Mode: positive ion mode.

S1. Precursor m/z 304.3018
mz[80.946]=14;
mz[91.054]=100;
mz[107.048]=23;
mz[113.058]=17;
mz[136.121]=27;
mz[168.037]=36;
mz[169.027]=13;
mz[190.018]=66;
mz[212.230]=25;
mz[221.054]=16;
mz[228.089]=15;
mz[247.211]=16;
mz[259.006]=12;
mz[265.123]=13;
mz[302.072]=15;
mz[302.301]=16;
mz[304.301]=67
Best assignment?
Tentative composition C21H38N+. This scan alone may not settle the call. Much of the strong signal is not assigned to this ion. RT = 10.0 min

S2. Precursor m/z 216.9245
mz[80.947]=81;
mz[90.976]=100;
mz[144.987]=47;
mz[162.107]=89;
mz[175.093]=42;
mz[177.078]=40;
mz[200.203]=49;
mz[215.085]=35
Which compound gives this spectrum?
Reads as salt cluster ion (C2O2ClF3Na3+). This scan alone may not settle the call. Confidence 0.95. RT = 10.0 min

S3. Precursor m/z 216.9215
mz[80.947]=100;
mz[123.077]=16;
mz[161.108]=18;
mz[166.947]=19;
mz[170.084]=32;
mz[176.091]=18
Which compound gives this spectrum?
Reads as salt cluster ion (C2H2O4ClNa4+). This scan alone may not settle the call. Confidence 0.95. RT = 10.0 min

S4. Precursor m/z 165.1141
mz[84.045]=6;
mz[107.056]=5;
mz[123.955]=3;
mz[124.006]=6;
mz[124.086]=100 (C6H10N3+ loss of C2H3N);
mz[126.106]=6;
mz[147.087]=3;
mz[148.054]=6;
mz[148.070]=5;
mz[148.097]=7;
mz[165.113]=45 (precursor)
What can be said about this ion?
Tentative composition C8H13N4+. This scan alone may not settle the call. Confidence 0.85. RT = 10.0 min

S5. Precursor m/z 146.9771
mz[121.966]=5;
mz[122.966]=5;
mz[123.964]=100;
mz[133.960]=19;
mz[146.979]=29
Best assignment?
Reads as inorganic or metal-containing ion. Confidence 0.80. RT = 10.2 min

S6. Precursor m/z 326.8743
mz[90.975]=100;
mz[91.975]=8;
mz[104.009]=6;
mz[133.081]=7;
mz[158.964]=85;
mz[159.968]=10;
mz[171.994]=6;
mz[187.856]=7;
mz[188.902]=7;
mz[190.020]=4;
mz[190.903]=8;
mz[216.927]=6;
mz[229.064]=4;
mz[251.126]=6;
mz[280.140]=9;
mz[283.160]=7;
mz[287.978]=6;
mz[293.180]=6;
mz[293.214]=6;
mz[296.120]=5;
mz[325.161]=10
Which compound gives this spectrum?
Reads as inorganic or metal-containing ion. Confidence 0.80. RT = 10.2 min

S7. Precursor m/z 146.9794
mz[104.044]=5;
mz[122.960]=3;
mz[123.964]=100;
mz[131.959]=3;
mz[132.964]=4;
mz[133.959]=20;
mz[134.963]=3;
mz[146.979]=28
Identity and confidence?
Reads as inorganic or metal-containing ion. Confidence 0.80. RT = 10.3 min

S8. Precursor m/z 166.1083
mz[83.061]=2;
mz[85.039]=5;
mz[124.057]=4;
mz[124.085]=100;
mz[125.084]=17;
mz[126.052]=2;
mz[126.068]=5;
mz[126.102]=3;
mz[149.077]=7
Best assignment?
Tentative composition C7H12N5+. The call may need more than this one scan. RT = 10.3 min

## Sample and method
Source: Homo sapiens
Mass spectrometer: maXis
Study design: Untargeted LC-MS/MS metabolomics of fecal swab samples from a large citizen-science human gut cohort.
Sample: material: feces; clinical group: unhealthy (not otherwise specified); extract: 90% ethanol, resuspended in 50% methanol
Data set: AmericanGut3K dataset
